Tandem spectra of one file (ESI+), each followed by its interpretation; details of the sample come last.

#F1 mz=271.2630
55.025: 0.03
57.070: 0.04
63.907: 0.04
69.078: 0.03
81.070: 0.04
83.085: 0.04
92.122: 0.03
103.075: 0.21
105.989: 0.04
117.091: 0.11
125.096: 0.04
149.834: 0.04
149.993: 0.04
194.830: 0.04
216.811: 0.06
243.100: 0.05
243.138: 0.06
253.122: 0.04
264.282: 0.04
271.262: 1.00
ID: Likely formula C17H34O2 ([M+H]+, ion C17H35O2+). Elutes at 0.1 min.

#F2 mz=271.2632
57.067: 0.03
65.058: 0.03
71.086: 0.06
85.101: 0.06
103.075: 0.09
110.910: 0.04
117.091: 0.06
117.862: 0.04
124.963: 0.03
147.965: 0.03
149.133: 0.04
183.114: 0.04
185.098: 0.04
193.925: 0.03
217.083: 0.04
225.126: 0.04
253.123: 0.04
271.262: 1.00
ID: Best ion formula, uncertain: C17H35O2+. Elutes at 0.1 min.

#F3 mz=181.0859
54.937: 0.03
90.916: 0.03
91.083: 0.03
106.899: 0.04
107.085: 0.09 [C8H11+]
111.080: 0.04 [C7H11O+]
121.065: 0.13 [C8H9O+]
121.101: 0.09
125.060: 0.04 [C7H9O2+]
135.079: 0.17 [C9H11O+]
135.118: 0.07
139.039: 0.07 [C7H7O3+]
139.075: 0.12 [C8H11O2+]
153.054: 0.09 [C8H9O3+]
153.090: 0.12 [C9H13O2+]
163.074: 0.17 [C10H11O2+]
163.112: 0.12
181.086: 1.00 [C10H13O3+ (precursor)]
ID: Likely formula C10H12O3 ([M+H]+, ion C10H13O3+). Elutes at 0.2 min.
Ranked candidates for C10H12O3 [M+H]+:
  COc1ccc(CCC(=O)O)cc1, p=0.11
  something else, p=0.89

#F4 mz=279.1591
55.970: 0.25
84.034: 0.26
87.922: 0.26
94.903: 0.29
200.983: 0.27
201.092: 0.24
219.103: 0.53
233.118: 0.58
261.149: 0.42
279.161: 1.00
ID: Composition C16H23O4+; not identified further. A better scan would help confirm this. Elutes at 0.3 min.

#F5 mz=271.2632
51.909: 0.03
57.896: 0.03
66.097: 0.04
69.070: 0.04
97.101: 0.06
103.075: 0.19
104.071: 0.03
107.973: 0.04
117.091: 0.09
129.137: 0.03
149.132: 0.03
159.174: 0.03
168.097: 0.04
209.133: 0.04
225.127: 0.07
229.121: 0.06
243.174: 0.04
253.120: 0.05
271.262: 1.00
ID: Composition C17H35O2+; not identified further. A better scan would help confirm this. Elutes at 0.3 min.

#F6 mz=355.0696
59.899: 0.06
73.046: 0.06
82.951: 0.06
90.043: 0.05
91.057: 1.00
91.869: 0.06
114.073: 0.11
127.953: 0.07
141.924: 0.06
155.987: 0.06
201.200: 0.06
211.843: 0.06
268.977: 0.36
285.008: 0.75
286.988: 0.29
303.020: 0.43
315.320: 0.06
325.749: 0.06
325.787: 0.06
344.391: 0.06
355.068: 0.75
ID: Likely siloxane background ion. A better scan would help confirm this. Elutes at 0.4 min.

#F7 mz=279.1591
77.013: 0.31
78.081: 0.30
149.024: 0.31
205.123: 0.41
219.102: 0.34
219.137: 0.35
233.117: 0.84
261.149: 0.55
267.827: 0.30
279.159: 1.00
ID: Composition C16H23O4+; not identified further. A better scan would help confirm this. Elutes at 0.5 min.

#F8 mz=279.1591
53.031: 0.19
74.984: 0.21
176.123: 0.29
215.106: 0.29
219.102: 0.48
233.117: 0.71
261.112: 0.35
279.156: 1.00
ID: Best ion formula, uncertain: C16H23O4+. Elutes at 0.3 min.

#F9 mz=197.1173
59.988: 0.03
63.924: 0.03
65.967: 0.03
70.911: 0.03
80.101: 0.03
107.085: 0.05 [C8H11+]
109.065: 0.07 [C7H9O+]
114.116: 0.04
123.080: 0.07 [C8H11O+]
133.101: 0.06 [C10H13+]
135.116: 0.14 [C10H15+]
137.059: 0.07 [C8H9O2+]
151.075: 0.14 [C9H11O2+]
151.112: 0.07
161.096: 0.06 [C11H13O+]
169.102: 0.05
179.070: 0.06
179.106: 0.41 [C11H15O2+]
197.117: 1.00 [C11H17O3+ (precursor)]
ID: Tentatively Loliolide, CC1(C)CC(O)CC2(C)OC(=O)C=C12 (C11H16O3, [M+H]+). Elutes at 0.5 min.
Ranked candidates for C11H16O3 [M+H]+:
  Loliolide, CC1(C)CC(O)CC2(C)OC(=O)C=C12, p=0.59
  something else, p=0.41

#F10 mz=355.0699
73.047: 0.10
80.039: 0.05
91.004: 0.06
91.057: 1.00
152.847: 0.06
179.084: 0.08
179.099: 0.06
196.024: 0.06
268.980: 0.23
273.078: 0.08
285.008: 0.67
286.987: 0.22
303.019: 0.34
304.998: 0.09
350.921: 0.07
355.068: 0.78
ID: Likely siloxane background ion. A better scan would help confirm this. Elutes at 0.5 min.

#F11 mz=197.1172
63.076: 0.04
65.965: 0.03
68.028: 0.04
93.049: 0.04
107.086: 0.10 [C8H11+]
109.065: 0.07
123.080: 0.08 [C8H11O+]
133.101: 0.08 [C10H13+]
135.116: 0.19 [C10H15+]
137.060: 0.11 [C8H9O2+]
137.095: 0.10 [C9H13O+]
151.075: 0.13 [C9H11O2+]
161.096: 0.09 [C11H13O+]
164.151: 0.04
166.183: 0.04
172.921: 0.04
179.070: 0.06
179.106: 0.57 [C11H15O2+]
194.817: 0.05
197.117: 1.00 [C11H17O3+ (precursor)]
ID: Tentatively Loliolide, CC1(C)CC(O)CC2(C)OC(=O)C=C12 (C11H16O3, [M+H]+). Elutes at 0.1 min.
Ranked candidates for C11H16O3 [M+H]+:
  Loliolide, CC1(C)CC(O)CC2(C)OC(=O)C=C12, p=0.59
  something else, p=0.41

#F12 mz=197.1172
52.021: 0.04
58.077: 0.03
69.096: 0.04
82.958: 0.04
87.025: 0.04
115.957: 0.04
117.138: 0.05
119.049: 0.05 [C8H7O+]
123.079: 0.06 [C8H11O+]
133.100: 0.07 [C10H13+]
135.116: 0.23 [C10H15+]
137.023: 0.04
137.059: 0.11 [C8H9O2+]
137.095: 0.09 [C9H13O+]
151.074: 0.17 [C9H11O2+]
161.095: 0.11 [C11H13O+]
165.053: 0.09
175.185: 0.04
179.068: 0.05
179.106: 0.60 [C11H15O2+]
197.116: 1.00 [C11H17O3+ (precursor)]
ID: Likely Loliolide, CC1(C)CC(O)CC2(C)OC(=O)C=C12 or a close isomer (C11H16O3, [M+H]+). Elutes at 0.1 min.
Ranked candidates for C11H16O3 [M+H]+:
  Loliolide, CC1(C)CC(O)CC2(C)OC(=O)C=C12, p=0.41
  something else, p=0.59

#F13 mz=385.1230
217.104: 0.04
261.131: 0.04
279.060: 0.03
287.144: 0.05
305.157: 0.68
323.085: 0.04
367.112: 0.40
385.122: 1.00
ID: Best ion formula, uncertain: C12H27NaO10P+. Elutes at 0.7 min.

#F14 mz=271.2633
62.965: 0.04
71.085: 0.08 [C5H11+]
71.982: 0.04
83.086: 0.05 [C6H11+]
95.086: 0.04 [C7H11+]
97.064: 0.03 [C6H9O+]
103.075: 0.10 [C5H11O2+]
116.105: 0.04
117.091: 0.07 [C6H13O2+]
211.111: 0.04
243.138: 0.04
265.023: 0.03
271.262: 1.00 [C17H35O2+ (precursor)]
ID: Best ion formula, uncertain: C17H35O2+. Elutes at 0.4 min.
Ranked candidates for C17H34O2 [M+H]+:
  Methyl hexadecanoate, CCCCCCCCCCCCCCCC(=O)OC, p=0.12
  something else, p=0.88

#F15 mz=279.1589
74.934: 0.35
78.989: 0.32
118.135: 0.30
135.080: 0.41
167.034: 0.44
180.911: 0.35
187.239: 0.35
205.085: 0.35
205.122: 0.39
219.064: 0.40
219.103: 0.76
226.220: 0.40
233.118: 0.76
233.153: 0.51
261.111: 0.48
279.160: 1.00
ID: Best ion formula, uncertain: C16H23O4+. Elutes at 0.1 min.

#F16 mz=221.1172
86.937: 0.01
94.981: 0.01
125.878: 0.01
133.065: 0.01
137.060: 0.03 [C8H9O2+]
147.080: 0.02 [C10H11O+]
147.117: 0.01
156.110: 0.01
157.101: 0.01
161.060: 0.02 [C10H9O2+]
161.095: 0.05 [C11H13O+]
161.976: 0.01
165.054: 0.38 [C9H9O3+]
165.091: 0.02 [C10H13O2+]
166.796: 0.01
175.076: 0.02
175.112: 0.05
175.149: 0.02
179.070: 0.02 [C10H11O3+]
179.106: 0.30 [C11H15O2+]
189.053: 0.02
191.215: 0.01
193.086: 0.04
193.123: 0.03
193.159: 0.03
203.070: 0.04
203.105: 0.08 [C13H15O2+]
203.144: 0.02
215.049: 0.01
221.116: 1.00 [C13H17O3+ (precursor)]
ID: Likely formula C13H16O3 ([M+H]+, ion C13H17O3+). Elutes at 0.1 min.

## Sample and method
Source given for the study: environmental samples
Instrument: LTQ Orbitrap Elite
Extract: PPL solid-phase extraction
Setting: pier ocean water
Site: Imperial Beach
Method: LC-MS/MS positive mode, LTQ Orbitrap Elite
Latitude and longitude as deposited: 32.58 N, 117.14 W
Material: seawater or river water
Study: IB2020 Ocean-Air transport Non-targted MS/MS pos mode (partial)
